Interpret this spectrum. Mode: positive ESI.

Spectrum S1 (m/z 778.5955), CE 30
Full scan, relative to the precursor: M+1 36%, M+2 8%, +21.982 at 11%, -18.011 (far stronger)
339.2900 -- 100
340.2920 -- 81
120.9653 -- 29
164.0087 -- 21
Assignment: Ion formula probably C42H85NO9P+. A better scan would help confirm this. Retention 819 s.

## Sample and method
Source: Caenorhabditis elegans
Acquired on: Thermo Orbitrap ID-X Tribrid
Sample: genotype: wild type; material: whole worms (day 1 adults); method: positive mode lipidomics, C18; time: day 1 adult; medium: NGM plates with OP50, 51 mM NaCl; sample source: C.Elegans tissue
Dataset: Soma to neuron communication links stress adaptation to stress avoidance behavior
